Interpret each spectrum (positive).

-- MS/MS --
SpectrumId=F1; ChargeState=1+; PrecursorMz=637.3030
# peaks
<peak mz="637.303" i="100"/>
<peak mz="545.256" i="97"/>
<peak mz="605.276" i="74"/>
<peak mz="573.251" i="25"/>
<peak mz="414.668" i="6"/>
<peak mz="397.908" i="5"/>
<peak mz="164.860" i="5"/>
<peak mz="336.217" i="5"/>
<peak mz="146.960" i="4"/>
Likely formula C37H40N4O6 ([M+H]+, ion C37H41N4O6+). Estimated probability 0.76. Retention time: 7.2 min.
Candidates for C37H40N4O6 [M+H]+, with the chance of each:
C=Cc1c2[nH]c(c1C)C=C1NC(=C3c4[nH]c(c(C)c4C(=O)C3C(=O)OC)C=c3[nH]c(c(C=O)c3CC)=C2)C(CCC(=O)OCC)C1C: 0.08
C=Cc1c(C)c2cc3nc(c(CC(=O)OC)c4nc(cc5[nH]c(cc1[nH]2)c(C)c5CC)C(C)=C4C(=O)OC)C(CCC(=O)OC)=C3C (in silico): 0.08
something else: 0.84
Fragment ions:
m/z 637.303 C37H41N4O6+ precursor
m/z 605.276 C36H37N4O5+
m/z 573.251 C35H33N4O4+
m/z 545.256 C34H33N4O3+
m/z 336.217 C19H30NO4+

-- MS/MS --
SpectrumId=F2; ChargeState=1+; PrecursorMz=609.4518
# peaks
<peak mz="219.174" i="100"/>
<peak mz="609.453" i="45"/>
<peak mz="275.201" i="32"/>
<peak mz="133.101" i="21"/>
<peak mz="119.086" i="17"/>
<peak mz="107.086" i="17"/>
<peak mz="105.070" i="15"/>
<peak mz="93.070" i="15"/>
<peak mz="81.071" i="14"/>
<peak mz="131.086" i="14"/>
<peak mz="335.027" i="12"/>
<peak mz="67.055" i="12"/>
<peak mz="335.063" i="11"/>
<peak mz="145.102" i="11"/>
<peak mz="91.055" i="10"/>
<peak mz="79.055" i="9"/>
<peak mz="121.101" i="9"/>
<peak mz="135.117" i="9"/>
Best ion formula, uncertain: C39H61O5+. Retention time: 7.3 min.
Fragment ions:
m/z 609.453 C39H61O5+ precursor
m/z 275.201 C18H27O2+
m/z 219.174 C15H23O+
m/z 145.102 C11H13+
m/z 135.117 C10H15+
m/z 133.101 C10H13+
m/z 131.086 C10H11+
m/z 121.101 C9H13+
m/z 119.086 C9H11+
m/z 107.086 C8H11+
m/z 105.070 C8H9+
m/z 93.070 C7H9+
m/z 91.055 C7H7+
m/z 81.071 C6H9+
m/z 79.055 C6H7+
m/z 67.055 C5H7+

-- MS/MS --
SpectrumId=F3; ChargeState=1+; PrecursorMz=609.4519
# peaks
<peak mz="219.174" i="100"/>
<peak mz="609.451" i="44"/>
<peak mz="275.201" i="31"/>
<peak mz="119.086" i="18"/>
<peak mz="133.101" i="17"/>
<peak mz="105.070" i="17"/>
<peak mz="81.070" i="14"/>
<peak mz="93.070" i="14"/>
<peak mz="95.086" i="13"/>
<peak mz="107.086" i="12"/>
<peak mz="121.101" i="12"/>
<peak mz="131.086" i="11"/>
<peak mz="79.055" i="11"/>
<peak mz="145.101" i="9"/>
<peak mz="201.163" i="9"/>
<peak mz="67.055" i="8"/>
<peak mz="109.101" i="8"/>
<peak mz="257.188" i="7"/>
Best ion formula, uncertain: C39H61O5+. Retention time: 7.3 min.
Fragment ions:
m/z 609.451 C39H61O5+ precursor
m/z 275.201 C18H27O2+
m/z 219.174 C15H23O+
m/z 201.163 C15H21+
m/z 145.101 C11H13+
m/z 133.101 C10H13+
m/z 131.086 C10H11+
m/z 121.101 C9H13+
m/z 119.086 C9H11+
m/z 109.101 C8H13+
m/z 107.086 C8H11+
m/z 105.070 C8H9+
m/z 95.086 C7H11+
m/z 93.070 C7H9+
m/z 81.070 C6H9+
m/z 79.055 C6H7+
m/z 67.055 C5H7+

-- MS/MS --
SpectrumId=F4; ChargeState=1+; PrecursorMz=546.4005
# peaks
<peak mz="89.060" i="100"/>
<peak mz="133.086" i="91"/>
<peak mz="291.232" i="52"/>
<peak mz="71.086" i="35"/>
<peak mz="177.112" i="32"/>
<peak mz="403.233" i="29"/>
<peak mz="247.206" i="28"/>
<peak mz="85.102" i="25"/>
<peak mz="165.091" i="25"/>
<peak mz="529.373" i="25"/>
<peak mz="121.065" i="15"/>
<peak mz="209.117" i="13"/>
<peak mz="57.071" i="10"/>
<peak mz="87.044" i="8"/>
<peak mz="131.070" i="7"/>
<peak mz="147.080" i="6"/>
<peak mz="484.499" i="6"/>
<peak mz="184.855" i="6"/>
[M+NH4]+ of C29H52O8; a weak lead is CCCCCCCCCc1ccc(OCCOCCOCCOCCOCCOCCOCCO)cc1 or something close to it. Class: Benzene and substituted derivatives. Estimated probability 0.52. Retention time: 7.3 min.
Candidates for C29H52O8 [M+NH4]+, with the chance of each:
CCCCCCCCCc1ccc(OCCOCCOCCOCCOCCOCCOCCO)cc1: 0.22
CCCCCCC(C)(C)c1ccc(OCCOCCOCCOCCOCCOCCOCCO)cc1: 0.18
something else: 0.60
Fragment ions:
m/z 529.373 C29H53O8+
m/z 403.233 C20H35O8+
m/z 291.232 C19H31O2+
m/z 247.206 C17H27O+
m/z 209.117 C12H17O3+
m/z 165.091 C10H13O2+
m/z 147.080 C10H11O+
m/z 131.070 C6H11O3+
m/z 121.065 C8H9O+
m/z 87.044 C4H7O2+
m/z 85.102 C6H13+
m/z 71.086 C5H11+
m/z 57.071 C4H9+

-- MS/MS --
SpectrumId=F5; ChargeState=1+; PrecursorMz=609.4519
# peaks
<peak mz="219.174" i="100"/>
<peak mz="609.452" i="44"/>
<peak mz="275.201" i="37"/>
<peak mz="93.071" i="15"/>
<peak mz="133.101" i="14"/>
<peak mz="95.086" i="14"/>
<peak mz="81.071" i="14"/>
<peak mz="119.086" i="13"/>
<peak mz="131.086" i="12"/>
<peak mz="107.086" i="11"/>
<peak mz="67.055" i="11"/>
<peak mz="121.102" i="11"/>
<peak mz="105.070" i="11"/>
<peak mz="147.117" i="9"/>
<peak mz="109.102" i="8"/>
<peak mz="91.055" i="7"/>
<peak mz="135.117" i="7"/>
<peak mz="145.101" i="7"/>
Best ion formula, uncertain: C39H61O5+. Retention time: 7.3 min.
Fragment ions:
m/z 609.452 C39H61O5+ precursor
m/z 275.201 C18H27O2+
m/z 219.174 C15H23O+
m/z 147.117 C11H15+
m/z 145.101 C11H13+
m/z 135.117 C10H15+
m/z 133.101 C10H13+
m/z 131.086 C10H11+
m/z 121.102 C9H13+
m/z 119.086 C9H11+
m/z 109.102 C8H13+
m/z 107.086 C8H11+
m/z 105.070 C8H9+
m/z 95.086 C7H11+
m/z 93.071 C7H9+
m/z 91.055 C7H7+
m/z 81.071 C6H9+
m/z 67.055 C5H7+

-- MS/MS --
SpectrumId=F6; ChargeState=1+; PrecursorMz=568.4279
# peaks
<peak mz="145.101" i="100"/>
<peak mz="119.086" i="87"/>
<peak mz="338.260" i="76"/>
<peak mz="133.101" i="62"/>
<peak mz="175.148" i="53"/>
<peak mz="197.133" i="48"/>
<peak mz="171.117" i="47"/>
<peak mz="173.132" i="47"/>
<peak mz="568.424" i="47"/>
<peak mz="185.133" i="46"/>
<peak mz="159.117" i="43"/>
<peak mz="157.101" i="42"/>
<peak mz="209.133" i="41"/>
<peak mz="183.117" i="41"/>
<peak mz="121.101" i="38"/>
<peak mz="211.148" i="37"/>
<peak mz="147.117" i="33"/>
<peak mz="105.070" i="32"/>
By mass alone: 173.132 C13H17+, 171.117 C13H15+, 159.117 C12H15+, 157.101 C12H13+, 147.117 C11H15+, 145.101 C11H13+, 133.101 C10H13+, 121.101 C9H13+, 119.086 C9H11+, 105.070 C8H9+. Formula candidates: C36H59NO2P+ (score 0.14, explains 100%). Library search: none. Retention time: 7.3 min.

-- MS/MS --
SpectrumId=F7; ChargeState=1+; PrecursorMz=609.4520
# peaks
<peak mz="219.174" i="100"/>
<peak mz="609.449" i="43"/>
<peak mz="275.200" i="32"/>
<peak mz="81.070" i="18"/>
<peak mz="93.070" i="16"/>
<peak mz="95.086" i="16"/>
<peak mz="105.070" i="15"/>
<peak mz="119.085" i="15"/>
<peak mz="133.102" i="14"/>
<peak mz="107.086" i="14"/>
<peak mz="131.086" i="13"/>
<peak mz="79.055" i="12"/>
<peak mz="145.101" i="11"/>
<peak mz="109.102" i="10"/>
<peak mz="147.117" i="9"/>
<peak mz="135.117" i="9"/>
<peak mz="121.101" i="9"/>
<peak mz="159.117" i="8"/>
Best ion formula, uncertain: C39H61O5+. Retention time: 7.3 min.
Fragment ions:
m/z 609.449 C39H61O5+ precursor
m/z 275.200 C18H27O2+
m/z 219.174 C15H23O+
m/z 159.117 C12H15+
m/z 147.117 C11H15+
m/z 145.101 C11H13+
m/z 135.117 C10H15+
m/z 133.102 C10H13+
m/z 131.086 C10H11+
m/z 121.101 C9H13+
m/z 119.085 C9H11+
m/z 109.102 C8H13+
m/z 107.086 C8H11+
m/z 105.070 C8H9+
m/z 95.086 C7H11+
m/z 93.070 C7H9+
m/z 81.070 C6H9+
m/z 79.055 C6H7+

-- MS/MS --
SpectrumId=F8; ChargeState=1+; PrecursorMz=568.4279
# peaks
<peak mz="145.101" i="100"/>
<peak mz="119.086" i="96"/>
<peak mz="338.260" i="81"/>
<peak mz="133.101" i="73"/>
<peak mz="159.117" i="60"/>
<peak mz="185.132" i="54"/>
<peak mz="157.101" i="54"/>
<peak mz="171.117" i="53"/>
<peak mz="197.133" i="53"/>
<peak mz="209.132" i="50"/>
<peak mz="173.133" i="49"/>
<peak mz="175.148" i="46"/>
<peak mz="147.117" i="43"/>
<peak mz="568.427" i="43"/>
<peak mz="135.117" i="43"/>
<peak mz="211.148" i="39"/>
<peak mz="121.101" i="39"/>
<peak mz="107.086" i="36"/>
By mass alone: 173.133 C13H17+, 171.117 C13H15+, 159.117 C12H15+, 157.101 C12H13+, 147.117 C11H15+, 145.101 C11H13+, 135.117 C10H15+, 133.101 C10H13+, 121.101 C9H13+, 119.086 C9H11+, 107.086 C8H11+. Formula candidates: C36H59NO2P+ (score 0.14, explains 100%). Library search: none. Retention time: 7.3 min.

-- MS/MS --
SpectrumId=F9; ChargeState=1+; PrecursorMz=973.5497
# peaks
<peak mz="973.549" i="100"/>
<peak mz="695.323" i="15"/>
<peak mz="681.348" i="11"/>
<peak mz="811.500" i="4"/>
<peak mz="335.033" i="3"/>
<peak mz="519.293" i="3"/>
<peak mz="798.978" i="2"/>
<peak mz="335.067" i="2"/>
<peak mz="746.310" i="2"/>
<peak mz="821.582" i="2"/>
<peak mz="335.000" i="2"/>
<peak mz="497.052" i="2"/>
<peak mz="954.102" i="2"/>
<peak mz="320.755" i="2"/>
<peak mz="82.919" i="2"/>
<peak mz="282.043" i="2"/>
Best ion formula, uncertain: C51H82NaO16+. Estimated probability 0.64. Retention time: 7.4 min.
Fragment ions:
m/z 973.549 C51H82NaO16+ precursor
m/z 821.582 C47H81O11+
m/z 746.310 C36H51NaO15+•
m/z 695.323 C33H52NaO14+
m/z 335.000 C12H8NaO10+

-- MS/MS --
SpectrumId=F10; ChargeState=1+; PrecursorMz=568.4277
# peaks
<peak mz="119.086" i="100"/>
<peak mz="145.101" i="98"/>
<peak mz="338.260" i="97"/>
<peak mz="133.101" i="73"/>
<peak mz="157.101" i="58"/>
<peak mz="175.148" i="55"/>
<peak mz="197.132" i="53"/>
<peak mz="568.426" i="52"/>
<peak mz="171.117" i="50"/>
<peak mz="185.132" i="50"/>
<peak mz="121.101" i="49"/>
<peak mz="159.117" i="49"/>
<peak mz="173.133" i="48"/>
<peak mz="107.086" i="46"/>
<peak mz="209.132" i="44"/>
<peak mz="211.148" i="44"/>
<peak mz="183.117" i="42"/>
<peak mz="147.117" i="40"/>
By mass alone: 173.133 C13H17+, 171.117 C13H15+, 159.117 C12H15+, 157.101 C12H13+, 147.117 C11H15+, 145.101 C11H13+, 133.101 C10H13+, 121.101 C9H13+, 119.086 C9H11+, 107.086 C8H11+. Formula candidates: C36H59NO2P+ (score 0.14, explains 100%). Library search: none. Retention time: 7.4 min.

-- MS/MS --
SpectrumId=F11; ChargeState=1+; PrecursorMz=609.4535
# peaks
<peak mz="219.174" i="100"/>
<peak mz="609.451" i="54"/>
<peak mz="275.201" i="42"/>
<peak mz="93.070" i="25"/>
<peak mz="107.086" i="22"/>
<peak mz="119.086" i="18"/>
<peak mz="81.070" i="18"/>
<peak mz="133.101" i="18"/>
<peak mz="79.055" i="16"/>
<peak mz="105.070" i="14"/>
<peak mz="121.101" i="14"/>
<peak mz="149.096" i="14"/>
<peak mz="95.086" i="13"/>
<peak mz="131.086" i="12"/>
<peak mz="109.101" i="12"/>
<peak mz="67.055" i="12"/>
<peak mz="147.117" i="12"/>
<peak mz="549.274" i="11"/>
Best ion formula, uncertain: C39H61O5+. Retention time: 7.4 min.
Fragment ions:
m/z 609.451 C39H61O5+ precursor
m/z 275.201 C18H27O2+
m/z 219.174 C15H23O+
m/z 149.096 C10H13O+
m/z 147.117 C11H15+
m/z 133.101 C10H13+
m/z 131.086 C10H11+
m/z 121.101 C9H13+
m/z 119.086 C9H11+
m/z 109.101 C8H13+
m/z 107.086 C8H11+
m/z 105.070 C8H9+
m/z 95.086 C7H11+
m/z 93.070 C7H9+
m/z 81.070 C6H9+
m/z 79.055 C6H7+
m/z 67.055 C5H7+

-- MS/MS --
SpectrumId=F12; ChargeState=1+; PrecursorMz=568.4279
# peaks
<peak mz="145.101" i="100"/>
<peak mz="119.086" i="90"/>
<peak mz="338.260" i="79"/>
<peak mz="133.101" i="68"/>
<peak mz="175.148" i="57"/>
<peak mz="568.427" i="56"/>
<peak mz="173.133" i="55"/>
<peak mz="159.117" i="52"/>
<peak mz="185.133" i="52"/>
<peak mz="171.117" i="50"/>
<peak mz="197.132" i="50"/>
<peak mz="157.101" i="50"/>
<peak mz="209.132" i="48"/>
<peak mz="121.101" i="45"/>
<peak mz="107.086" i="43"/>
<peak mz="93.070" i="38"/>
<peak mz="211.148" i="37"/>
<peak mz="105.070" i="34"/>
By mass alone: 173.133 C13H17+, 171.117 C13H15+, 159.117 C12H15+, 157.101 C12H13+, 145.101 C11H13+, 133.101 C10H13+, 121.101 C9H13+, 119.086 C9H11+, 107.086 C8H11+, 105.070 C8H9+, 93.070 C7H9+. Formula candidates: C36H59NO2P+ (score 0.14, explains 100%). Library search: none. Retention time: 7.4 min.

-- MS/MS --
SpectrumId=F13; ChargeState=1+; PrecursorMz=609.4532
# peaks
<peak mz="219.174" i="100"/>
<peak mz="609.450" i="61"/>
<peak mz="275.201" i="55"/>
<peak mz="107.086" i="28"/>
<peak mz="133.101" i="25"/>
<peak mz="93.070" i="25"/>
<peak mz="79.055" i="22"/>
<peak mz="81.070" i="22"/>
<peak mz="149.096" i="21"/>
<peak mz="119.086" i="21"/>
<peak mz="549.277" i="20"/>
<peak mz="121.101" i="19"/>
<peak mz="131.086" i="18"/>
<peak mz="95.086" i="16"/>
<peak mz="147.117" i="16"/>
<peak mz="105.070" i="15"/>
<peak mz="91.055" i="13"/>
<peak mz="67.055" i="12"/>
Best ion formula, uncertain: C39H61O5+. Retention time: 7.4 min.
Fragment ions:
m/z 609.450 C39H61O5+ precursor
m/z 275.201 C18H27O2+
m/z 219.174 C15H23O+
m/z 149.096 C10H13O+
m/z 147.117 C11H15+
m/z 133.101 C10H13+
m/z 131.086 C10H11+
m/z 121.101 C9H13+
m/z 119.086 C9H11+
m/z 107.086 C8H11+
m/z 105.070 C8H9+
m/z 95.086 C7H11+
m/z 93.070 C7H9+
m/z 91.055 C7H7+
m/z 81.070 C6H9+
m/z 79.055 C6H7+
m/z 67.055 C5H7+

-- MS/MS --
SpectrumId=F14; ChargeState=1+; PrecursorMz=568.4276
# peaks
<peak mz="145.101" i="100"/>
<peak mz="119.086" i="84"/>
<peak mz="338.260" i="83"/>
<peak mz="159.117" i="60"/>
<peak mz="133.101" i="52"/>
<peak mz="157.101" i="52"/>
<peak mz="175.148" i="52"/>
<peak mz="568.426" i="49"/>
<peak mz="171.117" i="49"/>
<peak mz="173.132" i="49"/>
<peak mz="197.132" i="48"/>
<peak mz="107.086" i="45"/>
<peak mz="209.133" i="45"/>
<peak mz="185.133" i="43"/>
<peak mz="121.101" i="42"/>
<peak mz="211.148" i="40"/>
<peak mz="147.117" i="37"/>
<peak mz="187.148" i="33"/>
By mass alone: 173.132 C13H17+, 171.117 C13H15+, 159.117 C12H15+, 157.101 C12H13+, 147.117 C11H15+, 145.101 C11H13+, 133.101 C10H13+, 121.101 C9H13+, 119.086 C9H11+, 107.086 C8H11+. Formula candidates: C36H59NO2P+ (score 0.14, explains 100%). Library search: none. Retention time: 7.4 min.

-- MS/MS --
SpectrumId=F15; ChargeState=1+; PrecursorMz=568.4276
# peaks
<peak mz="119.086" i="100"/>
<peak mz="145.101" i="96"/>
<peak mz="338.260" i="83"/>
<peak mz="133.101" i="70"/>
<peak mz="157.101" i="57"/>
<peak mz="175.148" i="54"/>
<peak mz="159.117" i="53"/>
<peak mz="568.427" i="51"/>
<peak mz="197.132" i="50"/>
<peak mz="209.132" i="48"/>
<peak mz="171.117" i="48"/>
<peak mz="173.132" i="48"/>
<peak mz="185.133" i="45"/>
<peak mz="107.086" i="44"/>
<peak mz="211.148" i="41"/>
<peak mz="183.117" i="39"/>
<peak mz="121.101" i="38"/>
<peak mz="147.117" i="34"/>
By mass alone: 173.132 C13H17+, 171.117 C13H15+, 159.117 C12H15+, 157.101 C12H13+, 147.117 C11H15+, 145.101 C11H13+, 133.101 C10H13+, 121.101 C9H13+, 119.086 C9H11+, 107.086 C8H11+. Formula candidates: C36H59NO2P+ (score 0.14, explains 100%). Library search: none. Retention time: 7.4 min.

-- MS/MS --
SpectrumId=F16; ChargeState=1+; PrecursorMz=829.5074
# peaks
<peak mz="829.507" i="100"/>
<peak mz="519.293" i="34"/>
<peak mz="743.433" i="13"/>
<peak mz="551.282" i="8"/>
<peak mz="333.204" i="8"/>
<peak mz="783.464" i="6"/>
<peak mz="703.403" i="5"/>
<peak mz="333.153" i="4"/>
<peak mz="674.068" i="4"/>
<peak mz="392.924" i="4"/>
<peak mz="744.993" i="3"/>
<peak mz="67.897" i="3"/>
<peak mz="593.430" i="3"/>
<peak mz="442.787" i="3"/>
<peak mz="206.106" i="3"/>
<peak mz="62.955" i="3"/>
Best ion formula, uncertain: C42H73N2O14+. This ion alone may not settle the call. Estimated probability 0.58. Retention time: 7.4 min.
Fragment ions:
m/z 829.507 C42H73N2O14+ precursor
m/z 783.464 C40H67N2O13+
m/z 551.282 C24H43N2O12+
m/z 519.293 C24H43N2O10+
m/z 333.204 C15H29N2O6+
m/z 333.153 C15H25O8+

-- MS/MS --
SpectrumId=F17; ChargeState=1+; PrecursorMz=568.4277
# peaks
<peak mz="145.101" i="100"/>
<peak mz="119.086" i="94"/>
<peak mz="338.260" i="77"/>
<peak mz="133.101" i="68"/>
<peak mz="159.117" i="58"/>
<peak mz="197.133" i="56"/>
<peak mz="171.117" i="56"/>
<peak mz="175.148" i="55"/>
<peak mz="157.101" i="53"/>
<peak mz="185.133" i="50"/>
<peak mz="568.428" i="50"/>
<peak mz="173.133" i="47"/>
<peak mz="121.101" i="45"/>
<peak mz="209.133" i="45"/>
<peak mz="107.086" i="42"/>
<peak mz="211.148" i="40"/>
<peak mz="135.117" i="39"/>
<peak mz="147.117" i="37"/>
By mass alone: 173.133 C13H17+, 171.117 C13H15+, 159.117 C12H15+, 157.101 C12H13+, 147.117 C11H15+, 145.101 C11H13+, 135.117 C10H15+, 133.101 C10H13+, 121.101 C9H13+, 119.086 C9H11+, 107.086 C8H11+. Formula candidates: C36H59NO2P+ (score 0.14, explains 100%). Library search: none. Retention time: 7.5 min.

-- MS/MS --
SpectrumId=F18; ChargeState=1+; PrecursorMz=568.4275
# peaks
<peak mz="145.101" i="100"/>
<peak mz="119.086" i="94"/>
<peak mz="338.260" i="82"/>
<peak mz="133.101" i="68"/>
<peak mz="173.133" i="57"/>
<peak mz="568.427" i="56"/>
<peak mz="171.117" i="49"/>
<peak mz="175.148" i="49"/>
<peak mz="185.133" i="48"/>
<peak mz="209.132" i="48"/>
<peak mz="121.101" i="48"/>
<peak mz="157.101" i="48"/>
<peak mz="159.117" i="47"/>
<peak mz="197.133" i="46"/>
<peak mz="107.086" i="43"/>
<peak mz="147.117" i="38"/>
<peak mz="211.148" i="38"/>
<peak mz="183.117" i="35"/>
By mass alone: 173.133 C13H17+, 171.117 C13H15+, 159.117 C12H15+, 157.101 C12H13+, 147.117 C11H15+, 145.101 C11H13+, 133.101 C10H13+, 121.101 C9H13+, 119.086 C9H11+, 107.086 C8H11+. Formula candidates: C36H59NO2P+ (score 0.13, explains 100%). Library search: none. Retention time: 7.5 min.

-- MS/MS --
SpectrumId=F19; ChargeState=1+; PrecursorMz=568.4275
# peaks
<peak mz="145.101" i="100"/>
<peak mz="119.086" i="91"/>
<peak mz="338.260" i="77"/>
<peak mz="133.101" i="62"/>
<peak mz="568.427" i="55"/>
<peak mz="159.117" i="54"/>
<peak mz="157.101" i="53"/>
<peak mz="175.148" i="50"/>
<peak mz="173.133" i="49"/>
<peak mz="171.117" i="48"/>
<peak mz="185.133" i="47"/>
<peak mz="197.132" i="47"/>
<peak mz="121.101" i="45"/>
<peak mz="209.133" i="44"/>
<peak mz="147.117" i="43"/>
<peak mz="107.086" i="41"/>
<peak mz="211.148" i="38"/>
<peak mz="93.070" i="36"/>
By mass alone: 173.133 C13H17+, 171.117 C13H15+, 159.117 C12H15+, 157.101 C12H13+, 147.117 C11H15+, 145.101 C11H13+, 133.101 C10H13+, 121.101 C9H13+, 119.086 C9H11+, 107.086 C8H11+, 93.070 C7H9+. Formula candidates: C36H59NO2P+ (score 0.14, explains 100%). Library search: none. Retention time: 7.5 min.

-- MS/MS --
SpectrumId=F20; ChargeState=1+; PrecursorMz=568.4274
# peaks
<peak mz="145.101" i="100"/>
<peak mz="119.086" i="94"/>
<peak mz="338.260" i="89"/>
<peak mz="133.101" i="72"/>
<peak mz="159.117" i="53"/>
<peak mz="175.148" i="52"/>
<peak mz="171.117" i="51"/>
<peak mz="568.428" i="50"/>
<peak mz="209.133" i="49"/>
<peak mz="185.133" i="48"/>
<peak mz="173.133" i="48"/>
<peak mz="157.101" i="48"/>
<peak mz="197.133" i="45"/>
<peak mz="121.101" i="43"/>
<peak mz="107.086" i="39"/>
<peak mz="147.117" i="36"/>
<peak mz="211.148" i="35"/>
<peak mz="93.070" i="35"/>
By mass alone: 173.133 C13H17+, 171.117 C13H15+, 159.117 C12H15+, 157.101 C12H13+, 147.117 C11H15+, 145.101 C11H13+, 133.101 C10H13+, 121.101 C9H13+, 119.086 C9H11+, 107.086 C8H11+, 93.070 C7H9+. Formula candidates: C36H59NO2P+ (score 0.14, explains 100%). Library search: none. Retention time: 7.5 min.

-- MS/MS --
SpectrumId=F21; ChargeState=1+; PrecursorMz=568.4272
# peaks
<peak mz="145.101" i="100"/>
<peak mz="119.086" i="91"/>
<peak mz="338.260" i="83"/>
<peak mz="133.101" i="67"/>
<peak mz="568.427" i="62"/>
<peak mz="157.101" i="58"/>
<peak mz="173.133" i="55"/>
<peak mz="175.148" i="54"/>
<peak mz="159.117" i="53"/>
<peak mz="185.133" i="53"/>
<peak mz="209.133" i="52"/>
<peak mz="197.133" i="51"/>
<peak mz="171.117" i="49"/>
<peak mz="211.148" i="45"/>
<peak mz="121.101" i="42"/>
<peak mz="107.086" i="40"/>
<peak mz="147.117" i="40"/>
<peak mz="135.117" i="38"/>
By mass alone: 173.133 C13H17+, 171.117 C13H15+, 159.117 C12H15+, 157.101 C12H13+, 147.117 C11H15+, 145.101 C11H13+, 135.117 C10H15+, 133.101 C10H13+, 121.101 C9H13+, 119.086 C9H11+, 107.086 C8H11+. Formula candidates: C36H59NO2P+ (score 0.13, explains 100%). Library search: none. Retention time: 7.5 min.

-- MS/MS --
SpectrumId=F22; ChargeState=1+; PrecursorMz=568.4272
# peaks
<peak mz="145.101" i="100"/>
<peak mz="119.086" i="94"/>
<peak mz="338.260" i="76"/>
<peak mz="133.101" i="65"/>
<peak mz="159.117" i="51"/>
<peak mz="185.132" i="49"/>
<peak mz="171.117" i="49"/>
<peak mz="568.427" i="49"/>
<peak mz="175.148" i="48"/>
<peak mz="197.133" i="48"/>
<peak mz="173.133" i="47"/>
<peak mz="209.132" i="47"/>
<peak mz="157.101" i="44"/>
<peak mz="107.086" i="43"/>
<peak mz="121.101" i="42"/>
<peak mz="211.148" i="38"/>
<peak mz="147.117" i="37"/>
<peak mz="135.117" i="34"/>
By mass alone: 173.133 C13H17+, 171.117 C13H15+, 159.117 C12H15+, 157.101 C12H13+, 147.117 C11H15+, 145.101 C11H13+, 135.117 C10H15+, 133.101 C10H13+, 121.101 C9H13+, 119.086 C9H11+, 107.086 C8H11+. Formula candidates: C36H59NO2P+ (score 0.12, explains 100%). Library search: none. Retention time: 7.6 min.

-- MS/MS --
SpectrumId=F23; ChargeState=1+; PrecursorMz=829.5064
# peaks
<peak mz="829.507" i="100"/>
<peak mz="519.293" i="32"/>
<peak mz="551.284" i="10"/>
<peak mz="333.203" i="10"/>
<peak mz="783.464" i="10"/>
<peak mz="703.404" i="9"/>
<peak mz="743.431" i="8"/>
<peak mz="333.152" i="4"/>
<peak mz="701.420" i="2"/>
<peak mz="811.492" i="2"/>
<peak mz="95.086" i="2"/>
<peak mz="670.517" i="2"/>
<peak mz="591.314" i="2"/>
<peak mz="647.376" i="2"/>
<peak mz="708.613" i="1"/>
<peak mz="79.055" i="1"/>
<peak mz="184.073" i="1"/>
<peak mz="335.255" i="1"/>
Losses from the precursor: C2H6O to 783.464. By mass alone: 95.086 C7H11+. Formula: undetermined. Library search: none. Retention time: 7.6 min.

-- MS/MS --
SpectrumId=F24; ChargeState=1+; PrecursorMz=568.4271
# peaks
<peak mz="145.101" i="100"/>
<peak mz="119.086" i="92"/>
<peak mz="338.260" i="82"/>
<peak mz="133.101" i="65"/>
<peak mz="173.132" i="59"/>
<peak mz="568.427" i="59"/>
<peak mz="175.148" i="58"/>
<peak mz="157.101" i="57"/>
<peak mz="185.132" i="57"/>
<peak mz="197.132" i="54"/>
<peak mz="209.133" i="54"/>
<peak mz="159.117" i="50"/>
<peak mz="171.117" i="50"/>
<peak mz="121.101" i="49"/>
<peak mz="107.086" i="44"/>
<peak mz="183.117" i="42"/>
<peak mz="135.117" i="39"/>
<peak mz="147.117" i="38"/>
By mass alone: 173.132 C13H17+, 171.117 C13H15+, 159.117 C12H15+, 157.101 C12H13+, 147.117 C11H15+, 145.101 C11H13+, 135.117 C10H15+, 133.101 C10H13+, 121.101 C9H13+, 119.086 C9H11+, 107.086 C8H11+. Formula candidates: C36H59NO2P+ (score 0.12, explains 100%). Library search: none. Retention time: 7.6 min.

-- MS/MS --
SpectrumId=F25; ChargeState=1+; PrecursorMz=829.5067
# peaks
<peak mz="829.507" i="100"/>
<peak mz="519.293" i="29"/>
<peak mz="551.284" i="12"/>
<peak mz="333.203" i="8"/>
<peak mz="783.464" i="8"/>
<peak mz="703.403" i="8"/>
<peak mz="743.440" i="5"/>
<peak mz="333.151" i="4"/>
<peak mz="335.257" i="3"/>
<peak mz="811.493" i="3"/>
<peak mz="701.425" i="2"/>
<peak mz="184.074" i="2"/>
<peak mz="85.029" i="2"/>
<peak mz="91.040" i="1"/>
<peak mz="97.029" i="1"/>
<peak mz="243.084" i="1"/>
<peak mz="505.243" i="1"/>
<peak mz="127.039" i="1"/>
Losses from the precursor: C2H6O to 783.464. By mass alone: 85.029 C4H5O2+. Formula: undetermined. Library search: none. Retention time: 7.6 min.

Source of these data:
Source: Chrysanthemum
Mass spectrometer: Orbitrap Fusion
Material: flower
Setting: botanical garden, adult live plants
Title: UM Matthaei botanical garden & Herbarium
